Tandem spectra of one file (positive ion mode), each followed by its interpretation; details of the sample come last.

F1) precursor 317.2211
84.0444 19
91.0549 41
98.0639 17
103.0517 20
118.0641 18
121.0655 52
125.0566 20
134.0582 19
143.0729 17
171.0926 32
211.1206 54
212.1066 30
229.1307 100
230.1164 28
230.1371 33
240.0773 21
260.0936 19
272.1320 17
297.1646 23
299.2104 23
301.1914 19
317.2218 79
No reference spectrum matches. Formula: undetermined. Neutral losses: H2O to 299.2104. Small ions: 121.0655 C8H9O+, 91.0549 C7H7+, 84.0444 C4H6NO+. Retention time: 337 s.

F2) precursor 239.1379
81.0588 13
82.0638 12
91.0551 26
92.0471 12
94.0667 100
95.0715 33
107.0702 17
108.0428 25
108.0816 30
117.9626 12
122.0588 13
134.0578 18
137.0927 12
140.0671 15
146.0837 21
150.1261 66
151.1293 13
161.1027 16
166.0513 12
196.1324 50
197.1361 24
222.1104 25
Best ion formula, uncertain: C12H19N2O3+. A better scan would help confirm this. Retention time: 340 s.

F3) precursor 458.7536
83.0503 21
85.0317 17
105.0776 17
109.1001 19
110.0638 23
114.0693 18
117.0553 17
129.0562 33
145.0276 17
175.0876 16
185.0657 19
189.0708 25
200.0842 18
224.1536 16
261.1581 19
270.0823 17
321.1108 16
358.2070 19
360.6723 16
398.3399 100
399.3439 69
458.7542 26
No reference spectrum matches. Formula: undetermined. Small ions: 117.0553 C5H9O3+, 83.0503 C5H7O+. Retention time: 364 s.

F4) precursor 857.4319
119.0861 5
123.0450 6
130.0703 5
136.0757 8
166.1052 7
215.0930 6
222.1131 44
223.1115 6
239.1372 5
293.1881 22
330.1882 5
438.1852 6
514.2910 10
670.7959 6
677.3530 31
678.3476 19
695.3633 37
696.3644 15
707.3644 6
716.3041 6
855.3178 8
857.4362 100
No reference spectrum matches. Formula: undetermined. Small ions: 123.0450 C7H7O2+, 119.0861 C9H11+. Retention time: 341 s.

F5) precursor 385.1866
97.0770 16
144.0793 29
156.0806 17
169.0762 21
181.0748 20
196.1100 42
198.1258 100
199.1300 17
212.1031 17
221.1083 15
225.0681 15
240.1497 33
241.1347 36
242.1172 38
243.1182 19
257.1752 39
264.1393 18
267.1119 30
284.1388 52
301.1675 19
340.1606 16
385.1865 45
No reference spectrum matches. Ranked ion formulas (unconfirmed): C20H25N4O4+, score 0.36. Small ions: 156.0806 C11H10N+, 97.0770 C5H9N2+. Retention time: 361 s.

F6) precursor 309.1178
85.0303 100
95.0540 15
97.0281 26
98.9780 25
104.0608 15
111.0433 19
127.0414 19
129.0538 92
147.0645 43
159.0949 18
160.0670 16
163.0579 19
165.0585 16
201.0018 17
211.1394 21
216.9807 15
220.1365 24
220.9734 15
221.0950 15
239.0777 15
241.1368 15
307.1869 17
Ion formula C12H21O9+; adduct and structure open. Some main peaks are unassigned, so the spectrum may be mixed. Retention time: 349 s.

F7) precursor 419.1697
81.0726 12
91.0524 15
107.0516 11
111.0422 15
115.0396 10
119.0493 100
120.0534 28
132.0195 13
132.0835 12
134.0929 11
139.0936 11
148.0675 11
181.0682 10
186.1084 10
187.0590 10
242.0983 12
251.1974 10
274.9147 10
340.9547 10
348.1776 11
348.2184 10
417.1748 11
Best ion formula, uncertain: C22H27O8+. A better scan would help confirm this. Some main peaks are unassigned, so the spectrum may be mixed. Retention time: 398 s.

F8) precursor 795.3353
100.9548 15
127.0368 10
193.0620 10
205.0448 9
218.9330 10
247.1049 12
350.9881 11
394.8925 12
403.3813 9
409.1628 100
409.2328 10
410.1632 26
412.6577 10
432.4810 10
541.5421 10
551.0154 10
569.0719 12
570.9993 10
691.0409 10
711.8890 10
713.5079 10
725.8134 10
Ion C44H52NaO12+, likely [2M+Na]+ of C22H26O6; structure open. This ion alone may not settle the call. Retention time: 446 s.
Peak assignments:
127.0368 C4H8NaO3+
193.0620 C12H10NaO+
409.2328 C24H34NaO4+
569.0719 C28H18NaO12+

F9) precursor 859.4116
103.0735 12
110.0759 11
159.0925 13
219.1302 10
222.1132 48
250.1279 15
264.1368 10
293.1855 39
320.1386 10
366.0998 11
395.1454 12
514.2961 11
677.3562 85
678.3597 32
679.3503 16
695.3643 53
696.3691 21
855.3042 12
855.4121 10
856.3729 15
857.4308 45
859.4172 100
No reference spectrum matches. Formula: undetermined. Neutral losses: C6H12O6 to 679.3503. Retention time: 342 s.

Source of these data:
Organism: Solanum tuberosum
Acquired on: maXis Impact
Strain: Russet Burbank
Material: potato tuber
Method: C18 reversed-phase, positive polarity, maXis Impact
Treatment: Chips
Flesh color: White
Data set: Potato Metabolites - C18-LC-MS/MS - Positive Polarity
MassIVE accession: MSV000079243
